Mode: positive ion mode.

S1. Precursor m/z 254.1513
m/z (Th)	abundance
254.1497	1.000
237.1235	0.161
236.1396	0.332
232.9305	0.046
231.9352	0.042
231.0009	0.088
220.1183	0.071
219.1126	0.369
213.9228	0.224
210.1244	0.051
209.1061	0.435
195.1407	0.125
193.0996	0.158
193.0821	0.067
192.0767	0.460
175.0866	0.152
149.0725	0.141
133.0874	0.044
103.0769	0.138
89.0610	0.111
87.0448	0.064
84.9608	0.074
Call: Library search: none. Formula candidates: C12H20N3O3+ 0.15. Small ions: 103.0769 C5H11O2+, 89.0610 C4H9O2+, 87.0448 C4H7O2+. Often a marker: 89.0610 (polyethylene glycol unit); isomers are possible. Observed at 0.5 min.

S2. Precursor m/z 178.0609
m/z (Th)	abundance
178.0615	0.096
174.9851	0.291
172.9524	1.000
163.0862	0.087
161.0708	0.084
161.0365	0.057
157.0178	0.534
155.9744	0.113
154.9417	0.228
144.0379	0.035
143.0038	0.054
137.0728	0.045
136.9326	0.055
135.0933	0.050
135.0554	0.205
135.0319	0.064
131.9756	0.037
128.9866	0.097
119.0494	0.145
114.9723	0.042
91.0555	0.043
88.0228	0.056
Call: Likely formula C8H7N3O2 ([M+H]+, ion C8H8N3O2+). Much of the strong signal is not assigned to this ion. Observed at 0.5 min.

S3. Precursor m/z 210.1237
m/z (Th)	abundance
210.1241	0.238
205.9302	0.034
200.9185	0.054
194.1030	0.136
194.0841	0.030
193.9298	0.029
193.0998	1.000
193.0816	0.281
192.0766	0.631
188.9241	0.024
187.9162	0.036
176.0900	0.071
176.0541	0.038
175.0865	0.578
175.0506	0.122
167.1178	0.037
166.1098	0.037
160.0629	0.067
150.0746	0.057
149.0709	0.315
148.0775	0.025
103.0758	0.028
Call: Composition C10H16N3O2+; not identified further. A better scan would help confirm this. Observed at 0.5 min.

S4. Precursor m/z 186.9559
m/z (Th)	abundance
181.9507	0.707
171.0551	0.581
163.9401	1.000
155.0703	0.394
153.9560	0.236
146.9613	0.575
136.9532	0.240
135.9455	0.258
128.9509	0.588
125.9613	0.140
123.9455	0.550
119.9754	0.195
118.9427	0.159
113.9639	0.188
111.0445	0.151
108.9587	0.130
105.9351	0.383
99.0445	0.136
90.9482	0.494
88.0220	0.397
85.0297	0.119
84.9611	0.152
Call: Likely inorganic or metal-containing ion. Observed at 0.5 min.

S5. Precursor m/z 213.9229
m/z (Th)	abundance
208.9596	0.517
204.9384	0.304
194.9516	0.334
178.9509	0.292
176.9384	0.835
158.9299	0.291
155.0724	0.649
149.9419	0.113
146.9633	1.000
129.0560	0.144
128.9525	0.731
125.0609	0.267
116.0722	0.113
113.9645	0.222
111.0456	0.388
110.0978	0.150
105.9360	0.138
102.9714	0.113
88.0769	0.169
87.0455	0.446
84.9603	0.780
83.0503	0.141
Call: Probably not a sample metabolite as such: iron adduct ion, FeC5H3N2O2Cl+. Observed at 0.5 min.

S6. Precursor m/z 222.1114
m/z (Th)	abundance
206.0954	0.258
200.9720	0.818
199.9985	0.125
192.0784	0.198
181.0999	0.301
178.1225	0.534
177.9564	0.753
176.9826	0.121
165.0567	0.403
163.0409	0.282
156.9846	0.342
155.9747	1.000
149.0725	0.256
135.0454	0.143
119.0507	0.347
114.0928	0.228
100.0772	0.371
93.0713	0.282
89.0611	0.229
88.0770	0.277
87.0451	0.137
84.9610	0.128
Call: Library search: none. Formula: undetermined. Mass differences fit CO2 to 178.1225. Small ions: 114.0928 C6H12NO+, 100.0772 C5H10NO+, 93.0713 C7H9+, 89.0611 C4H9O2+, 88.0770 C4H10NO+, 87.0451 C4H7O2+. Often a marker: 89.0611 (polyethylene glycol unit); isomers are possible. Observed at 0.6 min.

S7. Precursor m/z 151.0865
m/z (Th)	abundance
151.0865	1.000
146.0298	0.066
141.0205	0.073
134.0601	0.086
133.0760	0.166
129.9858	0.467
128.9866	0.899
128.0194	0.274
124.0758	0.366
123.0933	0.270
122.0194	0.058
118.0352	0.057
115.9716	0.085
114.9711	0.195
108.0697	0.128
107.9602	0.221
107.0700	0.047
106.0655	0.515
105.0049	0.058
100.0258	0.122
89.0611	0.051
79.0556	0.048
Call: Likely formula C8H10N2O ([M+H]+, ion C8H11N2O+). Observed at 0.6 min.

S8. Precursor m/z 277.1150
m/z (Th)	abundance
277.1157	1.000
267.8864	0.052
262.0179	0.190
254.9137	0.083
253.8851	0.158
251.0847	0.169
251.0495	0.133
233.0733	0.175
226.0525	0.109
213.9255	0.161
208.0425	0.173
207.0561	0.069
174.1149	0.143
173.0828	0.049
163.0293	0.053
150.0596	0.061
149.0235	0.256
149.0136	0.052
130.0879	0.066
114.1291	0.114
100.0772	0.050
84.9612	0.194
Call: Probably not a sample metabolite as such: calcium adduct ion, CaC11H25O3S+. Observed at 0.6 min.

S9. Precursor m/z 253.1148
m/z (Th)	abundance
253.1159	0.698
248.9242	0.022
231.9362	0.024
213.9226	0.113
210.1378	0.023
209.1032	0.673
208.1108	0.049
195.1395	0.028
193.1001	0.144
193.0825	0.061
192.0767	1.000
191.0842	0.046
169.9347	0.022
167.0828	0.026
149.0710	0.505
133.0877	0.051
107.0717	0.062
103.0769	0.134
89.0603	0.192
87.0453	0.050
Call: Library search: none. Formula: undetermined. Small ions: 89.0603 C4H9O2+. Often a marker: 89.0603 (polyethylene glycol unit); isomers are possible. Observed at 0.6 min.

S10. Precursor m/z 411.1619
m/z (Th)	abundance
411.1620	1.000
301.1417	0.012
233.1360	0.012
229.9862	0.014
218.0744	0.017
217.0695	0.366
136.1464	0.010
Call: [M+Na]+ of C18H28O9; best candidate, uncertain: 1,4,7,14,17-pentaoxacyclotricosane-8,13,18,23-tetrone, O=C1CCCCC(=O)OCCOC(=O)CCCCC(=O)OCCOCCO1. Another ion of the same compound would help confirm this. Observed at 0.6 min.

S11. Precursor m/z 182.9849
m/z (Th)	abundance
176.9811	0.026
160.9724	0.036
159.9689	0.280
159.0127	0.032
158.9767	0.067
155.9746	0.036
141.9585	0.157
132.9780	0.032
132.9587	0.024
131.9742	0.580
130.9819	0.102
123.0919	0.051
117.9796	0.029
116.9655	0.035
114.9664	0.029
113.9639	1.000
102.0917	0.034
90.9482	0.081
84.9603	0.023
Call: Likely inorganic or metal-containing ion. Observed at 0.6 min.

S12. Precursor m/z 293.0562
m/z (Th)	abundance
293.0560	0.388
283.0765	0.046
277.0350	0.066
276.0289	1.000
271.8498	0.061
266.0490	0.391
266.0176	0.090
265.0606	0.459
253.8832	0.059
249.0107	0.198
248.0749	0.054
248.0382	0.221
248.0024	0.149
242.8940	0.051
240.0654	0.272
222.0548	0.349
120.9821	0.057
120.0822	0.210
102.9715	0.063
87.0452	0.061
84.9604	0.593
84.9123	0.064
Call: Probably not a sample metabolite as such: iron adduct ion, FeC10H18N2O3Na+. Observed at 0.6 min.

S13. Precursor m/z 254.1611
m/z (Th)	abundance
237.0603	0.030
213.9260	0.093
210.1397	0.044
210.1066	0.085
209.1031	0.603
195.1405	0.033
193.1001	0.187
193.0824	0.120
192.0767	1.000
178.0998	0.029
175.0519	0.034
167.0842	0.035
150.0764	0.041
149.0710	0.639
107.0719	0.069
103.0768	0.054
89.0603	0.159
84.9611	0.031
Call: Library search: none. Formula: undetermined. Mass differences fit C2H7N to 209.1031. Small ions: 103.0768 C5H11O2+, 89.0603 C4H9O2+. Often a marker: 89.0603 (polyethylene glycol unit); isomers are possible. Observed at 0.6 min.

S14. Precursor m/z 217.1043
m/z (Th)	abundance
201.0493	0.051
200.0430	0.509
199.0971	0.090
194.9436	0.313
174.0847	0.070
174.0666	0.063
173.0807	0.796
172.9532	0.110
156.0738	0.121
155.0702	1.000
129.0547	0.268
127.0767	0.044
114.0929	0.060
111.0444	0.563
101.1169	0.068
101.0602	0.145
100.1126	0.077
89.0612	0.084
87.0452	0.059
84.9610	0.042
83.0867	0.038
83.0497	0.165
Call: Best ion formula, uncertain: C9H14N4NaO+. A better scan would help confirm this. Observed at 0.6 min.

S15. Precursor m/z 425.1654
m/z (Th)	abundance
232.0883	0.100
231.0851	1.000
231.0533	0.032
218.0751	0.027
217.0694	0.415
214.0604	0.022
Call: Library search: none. Formula candidates: C22H25N4O3S+ 0.09. Observed at 0.6 min.

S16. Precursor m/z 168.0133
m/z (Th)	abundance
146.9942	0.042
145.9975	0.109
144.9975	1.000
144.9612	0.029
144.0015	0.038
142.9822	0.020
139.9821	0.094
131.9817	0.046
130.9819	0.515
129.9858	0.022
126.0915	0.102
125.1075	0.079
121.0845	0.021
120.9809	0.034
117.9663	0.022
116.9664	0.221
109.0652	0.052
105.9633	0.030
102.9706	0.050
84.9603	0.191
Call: Likely inorganic or metal-containing ion. A better scan would help confirm this. Observed at 0.6 min.

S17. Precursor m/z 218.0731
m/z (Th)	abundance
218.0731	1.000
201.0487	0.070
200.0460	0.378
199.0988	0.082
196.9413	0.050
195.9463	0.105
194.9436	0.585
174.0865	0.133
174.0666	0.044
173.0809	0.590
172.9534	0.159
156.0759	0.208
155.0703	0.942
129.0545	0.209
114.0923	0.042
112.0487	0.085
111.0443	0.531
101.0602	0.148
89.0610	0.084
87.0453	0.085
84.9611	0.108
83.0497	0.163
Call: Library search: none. Formula: undetermined. Observed at 0.6 min.

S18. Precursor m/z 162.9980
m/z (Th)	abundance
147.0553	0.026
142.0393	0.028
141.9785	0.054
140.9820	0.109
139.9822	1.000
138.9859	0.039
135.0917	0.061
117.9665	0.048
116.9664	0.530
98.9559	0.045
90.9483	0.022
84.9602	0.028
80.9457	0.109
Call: Likely inorganic or metal-containing ion. Observed at 0.6 min.

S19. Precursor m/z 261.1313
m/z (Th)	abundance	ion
261.1311	1.000	C10H22NaO6+ precursor
255.9204	0.022
244.9421	0.014
243.1371	0.017
237.9117	0.061
229.0707	0.025
217.1082	0.013
197.1303	0.025
173.0811	0.080	C8H13O4+ (loss of C2H9NaO2)
158.1197	0.044
155.0702	0.314
149.0241	0.019
142.9595	0.013
132.1035	0.047
127.0768	0.014	C7H11O2+ (loss of C3H11NaO4)
114.8894	0.012
114.0916	0.078
111.0458	0.052	C6H7O2+ (loss of C4H15NaO4)
89.0609	0.014	C4H9O2+ (loss of C6H13NaO4)
87.0454	0.012
86.0976	0.016
84.9609	0.048
Call: [M+Na]+ of C10H22O6; a weak lead is pentaethylene glycol, OCCOCCOCCOCCOCCO or something close to it. Another ion of the same compound would help confirm this. Observed at 0.7 min.

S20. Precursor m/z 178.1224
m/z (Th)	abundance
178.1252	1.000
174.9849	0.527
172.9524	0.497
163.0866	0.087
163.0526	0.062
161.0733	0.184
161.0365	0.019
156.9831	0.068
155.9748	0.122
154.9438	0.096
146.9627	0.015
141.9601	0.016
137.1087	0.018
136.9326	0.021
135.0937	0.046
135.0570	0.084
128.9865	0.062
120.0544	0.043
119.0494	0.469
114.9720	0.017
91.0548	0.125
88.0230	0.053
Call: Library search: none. Formula: undetermined. Mass differences fit C3H9N to 119.0494. Small ions: 91.0548 C7H7+. Often a marker: 91.0548 (benzyl or tropylium); isomers are possible. Observed at 0.7 min.

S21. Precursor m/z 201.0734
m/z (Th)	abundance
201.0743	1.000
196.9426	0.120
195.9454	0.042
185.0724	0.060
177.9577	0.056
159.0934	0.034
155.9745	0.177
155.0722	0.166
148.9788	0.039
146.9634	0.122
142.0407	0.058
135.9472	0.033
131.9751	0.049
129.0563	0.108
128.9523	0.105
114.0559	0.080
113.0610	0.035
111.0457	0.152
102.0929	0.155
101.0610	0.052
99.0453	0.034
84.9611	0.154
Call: Best ion formula, uncertain: C7H14NaO5+. The call may need more than this one scan. Observed at 0.7 min.

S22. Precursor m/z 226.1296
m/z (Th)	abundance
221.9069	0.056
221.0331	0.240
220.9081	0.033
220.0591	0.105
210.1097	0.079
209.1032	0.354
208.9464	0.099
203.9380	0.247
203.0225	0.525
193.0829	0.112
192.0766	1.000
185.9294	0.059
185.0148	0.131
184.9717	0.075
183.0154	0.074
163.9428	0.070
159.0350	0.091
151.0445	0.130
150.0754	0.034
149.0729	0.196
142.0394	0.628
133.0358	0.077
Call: Best ion formula, uncertain: C9H16N5O2+. Much of the strong signal is not assigned to this ion. Observed at 0.8 min.

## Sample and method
Organism or sample type: Homo sapiens
Instrument: Q Exactive
Study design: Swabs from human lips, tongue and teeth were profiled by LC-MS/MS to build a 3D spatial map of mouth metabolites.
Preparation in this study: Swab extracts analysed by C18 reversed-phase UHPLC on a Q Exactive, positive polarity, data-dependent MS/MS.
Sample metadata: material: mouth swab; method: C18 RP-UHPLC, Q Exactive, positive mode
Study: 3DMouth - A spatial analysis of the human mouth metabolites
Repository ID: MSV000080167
